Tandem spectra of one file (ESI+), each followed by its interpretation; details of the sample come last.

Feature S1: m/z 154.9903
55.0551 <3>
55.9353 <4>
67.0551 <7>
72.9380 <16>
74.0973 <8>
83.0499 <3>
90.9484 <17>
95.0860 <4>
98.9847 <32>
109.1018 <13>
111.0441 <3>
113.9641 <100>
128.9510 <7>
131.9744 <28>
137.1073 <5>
Reads as inorganic or metal-containing ion. Observed at 246 s.

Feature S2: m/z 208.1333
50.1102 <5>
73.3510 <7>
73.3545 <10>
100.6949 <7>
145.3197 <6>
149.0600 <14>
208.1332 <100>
The ion is C12H18NO2+. A better scan would help confirm this. Observed at 265 s.

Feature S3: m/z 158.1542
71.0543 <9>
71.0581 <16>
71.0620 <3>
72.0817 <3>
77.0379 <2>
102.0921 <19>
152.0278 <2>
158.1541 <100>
The ion is C9H20NO+. A better scan would help confirm this. Observed at 357 s.

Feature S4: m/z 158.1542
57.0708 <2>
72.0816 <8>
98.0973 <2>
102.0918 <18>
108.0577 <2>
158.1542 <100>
Likely formula C9H19NO ([M+H]+, ion C9H20NO+). Observed at 213 s.
Annotated peaks: 57.0708 = C4H9+; 72.0816 = C4H10N+ (C5H10O lost); 98.0973 = C6H12N+ (C3H8O lost); 102.0918 = C5H12NO+ (C4H8 lost); 158.1542 = precursor
Structure candidates for C9H19NO [M+H]+, most likely first: N,N-dibutylformamide, CCCCN(C=O)CCCC (0.37); other (0.63)

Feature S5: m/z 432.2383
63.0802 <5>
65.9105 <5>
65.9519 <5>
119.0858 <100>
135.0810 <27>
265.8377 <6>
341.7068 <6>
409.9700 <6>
Tentative composition C24H34NO6+. Observed at 262 s.
Annotated peaks: 119.0858 = C9H11+; 135.0810 = C9H11O+

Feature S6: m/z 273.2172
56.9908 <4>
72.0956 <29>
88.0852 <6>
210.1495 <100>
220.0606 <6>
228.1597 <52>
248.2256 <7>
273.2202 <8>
Tentative composition C14H29N2O3+. Observed at 81 s.
Annotated peaks: 210.1495 = C12H20NO2+ (C2H9NO lost); 228.1597 = C12H22NO3+ (C2H7N lost); 273.2202 = precursor
Structure candidates for C14H28N2O3 [M+H]+, most likely first: 10-[2-(dimethylamino)ethylamino]-10-oxodecanoic acid, CN(C)CCNC(=O)CCCCCCCCC(=O)O (0.31); 8-[4-(dimethylamino)butanoylamino]octanoic acid, CN(C)CCCC(=O)NCCCCCCCC(=O)O (0.05); CC1CCN(C2C(CN(C)C)OC(CO)C2O)CC1 (0.03); other (0.61)

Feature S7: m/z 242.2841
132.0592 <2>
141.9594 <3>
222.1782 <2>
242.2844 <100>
The ion is C16H36N+. Observed at 81 s.

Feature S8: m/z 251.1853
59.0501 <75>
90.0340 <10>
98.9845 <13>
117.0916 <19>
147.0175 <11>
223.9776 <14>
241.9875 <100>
The ion is C12H27O5+. Observed at 301 s.

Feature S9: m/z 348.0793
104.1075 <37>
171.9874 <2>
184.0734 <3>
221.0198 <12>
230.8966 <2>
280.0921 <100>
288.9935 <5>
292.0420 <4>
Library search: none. Candidate ion formulas, none certain: C13H15N3NaO7+ 0.10. Fragments with one fitting formula: 104.1075 C5H14NO+. Commonly read as 104.1075 (choline), though other structures fit. Observed at 76 s.

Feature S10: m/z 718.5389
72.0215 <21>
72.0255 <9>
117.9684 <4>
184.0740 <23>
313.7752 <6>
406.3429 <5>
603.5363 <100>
Tentative composition C39H77NO8P+. Class: Glycerophospholipids. Observed at 412 s.

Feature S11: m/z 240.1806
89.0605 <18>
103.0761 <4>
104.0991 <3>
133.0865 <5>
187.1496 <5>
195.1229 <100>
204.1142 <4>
Likely formula C10H22O5 ([M+NH4]+, ion C10H26NO5+). Class: Organooxygen compounds. Observed at 91 s.
Annotated peaks: 89.0605 = C4H9O2+; 195.1229 = C8H19O5+ (C2H7N lost)
Structure candidates for C10H22O5 [M+NH4]+, most likely first: 3,6,9,12-Tetraoxatetradecan-1-ol, CCOCCOCCOCCOCCO (0.36); other (0.64)

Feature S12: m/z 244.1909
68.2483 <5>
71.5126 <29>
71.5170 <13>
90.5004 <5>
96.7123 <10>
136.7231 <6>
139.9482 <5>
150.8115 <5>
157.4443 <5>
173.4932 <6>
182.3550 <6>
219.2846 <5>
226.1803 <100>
The ion is C13H26NO3+. Observed at 94 s.
Annotated peaks: 226.1803 = C13H24NO2+ (H2O lost)

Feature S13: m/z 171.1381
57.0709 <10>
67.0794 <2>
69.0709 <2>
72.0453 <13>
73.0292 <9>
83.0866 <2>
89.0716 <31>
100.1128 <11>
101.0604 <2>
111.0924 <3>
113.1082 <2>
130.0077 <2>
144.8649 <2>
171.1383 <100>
Tentative composition C10H19O2+. A better scan would help confirm this. Observed at 178 s.

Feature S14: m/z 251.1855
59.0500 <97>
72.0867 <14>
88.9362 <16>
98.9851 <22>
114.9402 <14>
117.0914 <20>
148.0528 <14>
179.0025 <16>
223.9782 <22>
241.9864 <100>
The ion is C12H27O5+. Observed at 421 s.

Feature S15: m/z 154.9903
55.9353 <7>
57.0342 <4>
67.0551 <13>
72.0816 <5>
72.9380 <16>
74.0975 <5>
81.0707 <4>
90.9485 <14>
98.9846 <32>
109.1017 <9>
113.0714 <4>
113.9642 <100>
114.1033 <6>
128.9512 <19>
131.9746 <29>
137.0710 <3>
Reads as inorganic or metal-containing ion. Observed at 384 s.

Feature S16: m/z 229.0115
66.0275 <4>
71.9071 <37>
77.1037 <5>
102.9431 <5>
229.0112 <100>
Reads as inorganic or metal-containing ion. Observed at 2 s.

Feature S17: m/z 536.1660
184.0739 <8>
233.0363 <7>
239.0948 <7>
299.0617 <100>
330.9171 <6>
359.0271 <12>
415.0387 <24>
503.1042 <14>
Reads as siloxane background ion. Observed at 413 s.

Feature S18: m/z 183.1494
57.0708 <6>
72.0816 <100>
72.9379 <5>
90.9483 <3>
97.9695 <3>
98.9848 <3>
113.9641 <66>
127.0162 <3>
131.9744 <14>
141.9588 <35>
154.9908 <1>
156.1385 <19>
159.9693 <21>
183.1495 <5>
Likely formula C10H18N2O ([M+H]+, ion C10H19N2O+). Much of the strong signal is not assigned to this ion. Observed at 115 s.

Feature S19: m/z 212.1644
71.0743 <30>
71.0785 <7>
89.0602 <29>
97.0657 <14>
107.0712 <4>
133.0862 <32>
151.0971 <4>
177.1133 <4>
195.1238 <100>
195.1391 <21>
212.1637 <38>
Tentative composition C12H22NO2+. Observed at 68 s.

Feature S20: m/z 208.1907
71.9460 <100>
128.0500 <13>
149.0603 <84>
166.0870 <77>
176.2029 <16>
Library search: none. No formula scored well. Observed at 90 s.

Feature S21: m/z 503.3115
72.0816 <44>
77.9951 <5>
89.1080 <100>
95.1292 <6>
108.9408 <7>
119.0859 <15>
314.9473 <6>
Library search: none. No formula scored well. Fragments with one fitting formula: 119.0859 C9H11+, 89.1080 C4H13N2+. Observed at 317 s.

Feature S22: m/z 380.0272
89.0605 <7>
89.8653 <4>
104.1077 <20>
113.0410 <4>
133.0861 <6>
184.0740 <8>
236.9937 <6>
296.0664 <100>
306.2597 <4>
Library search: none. Candidate ion formulas, none certain: C10H17NNaO9P2+ 0.33. Fragments with one fitting formula: 133.0861 C6H13O3+, 104.1077 C5H14NO+. Commonly read as 104.1077 (choline), though other structures fit. Observed at 76 s.

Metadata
Source: Mus musculus
MS platform: Q Exactive
Preparation in this study: Mouse whole brain chloroform lipid extract diluted 3x; reverse phase LC, Q Exactive, positive electrospray, MS/MS with inclusion list at several collision energies.
Extract: chloroform lipid extract, 3x diluted
Genotype: wild type
Material: whole brain
Dataset: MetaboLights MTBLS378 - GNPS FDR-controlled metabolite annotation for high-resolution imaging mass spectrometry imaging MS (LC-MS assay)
